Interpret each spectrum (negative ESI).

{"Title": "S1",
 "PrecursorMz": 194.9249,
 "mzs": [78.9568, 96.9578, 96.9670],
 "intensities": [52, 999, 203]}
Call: Likely inorganic or metal-containing ion. Retention time: 13.0 min. Energy setting: 35.

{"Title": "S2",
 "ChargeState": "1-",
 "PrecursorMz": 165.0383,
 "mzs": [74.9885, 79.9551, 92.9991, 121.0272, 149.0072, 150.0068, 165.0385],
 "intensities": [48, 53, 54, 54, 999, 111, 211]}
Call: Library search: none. Formula candidates: C9H9OS- (49% of fragment height). Retention time: 13.1 min. Energy setting: 35.

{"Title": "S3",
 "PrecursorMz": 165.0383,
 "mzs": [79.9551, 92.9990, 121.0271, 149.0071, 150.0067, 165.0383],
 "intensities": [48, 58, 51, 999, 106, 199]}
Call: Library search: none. Formula candidates: C9H9OS- (49% of fragment height). Retention time: 13.2 min. Energy setting: 35.

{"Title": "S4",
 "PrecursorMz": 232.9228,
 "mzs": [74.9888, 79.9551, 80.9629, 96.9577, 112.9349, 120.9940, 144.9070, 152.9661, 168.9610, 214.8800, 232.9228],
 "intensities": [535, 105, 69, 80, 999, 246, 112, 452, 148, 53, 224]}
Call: Likely inorganic or metal-containing ion. Retention time: 13.3 min. Energy setting: 35.

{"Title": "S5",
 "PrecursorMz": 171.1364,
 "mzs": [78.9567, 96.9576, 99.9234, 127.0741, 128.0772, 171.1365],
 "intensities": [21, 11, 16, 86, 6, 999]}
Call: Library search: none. Formula: undetermined. Retention time: 13.4 min. Energy setting: 35.

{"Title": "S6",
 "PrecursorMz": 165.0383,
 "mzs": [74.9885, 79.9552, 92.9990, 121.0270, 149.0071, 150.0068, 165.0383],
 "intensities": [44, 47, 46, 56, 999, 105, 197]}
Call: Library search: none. Formula candidates: C9H9OS- (50% of fragment height). Retention time: 13.4 min. Energy setting: 35.

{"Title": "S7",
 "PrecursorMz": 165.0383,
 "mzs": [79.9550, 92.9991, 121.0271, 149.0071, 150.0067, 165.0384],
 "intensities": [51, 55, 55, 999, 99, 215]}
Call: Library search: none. Formula candidates: C9H9OS- (50% of fragment height). Retention time: 13.7 min. Energy setting: 35.

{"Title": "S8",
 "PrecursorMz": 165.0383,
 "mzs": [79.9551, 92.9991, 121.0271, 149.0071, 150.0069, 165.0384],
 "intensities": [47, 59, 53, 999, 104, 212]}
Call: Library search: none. Formula candidates: C9H9OS- (50% of fragment height). Retention time: 13.9 min. Energy setting: 35.

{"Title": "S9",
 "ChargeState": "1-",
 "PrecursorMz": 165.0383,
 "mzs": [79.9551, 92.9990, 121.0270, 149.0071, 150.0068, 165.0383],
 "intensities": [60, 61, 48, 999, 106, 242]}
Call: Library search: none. Formula candidates: C9H9OS- (50% of fragment height). Retention time: 14.2 min. Energy setting: 35.

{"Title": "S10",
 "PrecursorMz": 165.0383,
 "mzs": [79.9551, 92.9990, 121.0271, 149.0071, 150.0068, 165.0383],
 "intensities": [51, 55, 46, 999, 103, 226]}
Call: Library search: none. Formula candidates: C9H9OS- (50% of fragment height). Retention time: 14.4 min. Energy setting: 35.

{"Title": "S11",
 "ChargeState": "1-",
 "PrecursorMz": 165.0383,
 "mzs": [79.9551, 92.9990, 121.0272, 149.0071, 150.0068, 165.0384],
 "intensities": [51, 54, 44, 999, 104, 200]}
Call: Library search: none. Formula candidates: C9H9OS- (50% of fragment height). Retention time: 14.5 min. Energy setting: 35.

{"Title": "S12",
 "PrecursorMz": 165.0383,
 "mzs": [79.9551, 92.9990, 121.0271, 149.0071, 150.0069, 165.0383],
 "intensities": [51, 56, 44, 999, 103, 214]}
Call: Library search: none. Formula candidates: C9H9OS- (50% of fragment height). Retention time: 14.7 min. Energy setting: 35.

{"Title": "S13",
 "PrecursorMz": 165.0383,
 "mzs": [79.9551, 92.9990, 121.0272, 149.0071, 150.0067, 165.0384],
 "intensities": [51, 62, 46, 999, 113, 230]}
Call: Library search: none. Formula candidates: C9H9OS- (49% of fragment height). Retention time: 15.0 min. Energy setting: 35.

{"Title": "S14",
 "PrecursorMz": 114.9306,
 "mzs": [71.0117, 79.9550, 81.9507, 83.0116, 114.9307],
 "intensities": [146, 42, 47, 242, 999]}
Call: Likely inorganic or metal-containing ion. A better scan would help confirm this. The spectrum may be mixed. Retention time: 15.0 min. Energy setting: 35.

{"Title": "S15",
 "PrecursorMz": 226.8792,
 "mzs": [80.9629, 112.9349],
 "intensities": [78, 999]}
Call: Likely inorganic or metal-containing ion. Retention time: 15.1 min. Energy setting: 35.

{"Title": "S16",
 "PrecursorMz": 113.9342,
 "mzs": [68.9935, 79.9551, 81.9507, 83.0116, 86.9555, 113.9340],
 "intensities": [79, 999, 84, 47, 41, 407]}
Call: Likely inorganic or metal-containing ion. Retention time: 15.1 min. Energy setting: 35.

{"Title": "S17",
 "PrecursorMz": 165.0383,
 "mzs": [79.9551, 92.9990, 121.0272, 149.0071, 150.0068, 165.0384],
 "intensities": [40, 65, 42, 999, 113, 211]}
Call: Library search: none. Formula candidates: C9H9OS- (50% of fragment height). Retention time: 15.2 min. Energy setting: 35.

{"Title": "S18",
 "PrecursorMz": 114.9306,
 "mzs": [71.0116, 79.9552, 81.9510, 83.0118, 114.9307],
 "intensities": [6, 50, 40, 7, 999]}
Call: Likely inorganic or metal-containing ion. Retention time: 15.2 min. Energy setting: 35.

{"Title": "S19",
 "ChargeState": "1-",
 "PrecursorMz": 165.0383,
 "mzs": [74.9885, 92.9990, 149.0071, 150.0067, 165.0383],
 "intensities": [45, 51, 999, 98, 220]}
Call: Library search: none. Formula candidates: C9H9OS- (51% of fragment height). Retention time: 15.3 min. Energy setting: 35.

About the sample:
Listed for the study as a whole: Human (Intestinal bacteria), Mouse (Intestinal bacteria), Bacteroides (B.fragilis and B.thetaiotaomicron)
Mass spectrometer: Thermo Q-Exactive HF
Material: microbial cells
Treatment: 13C-labelled inulin tracer
Time: 24 h
Method: HILIC-HRMS
Dataset: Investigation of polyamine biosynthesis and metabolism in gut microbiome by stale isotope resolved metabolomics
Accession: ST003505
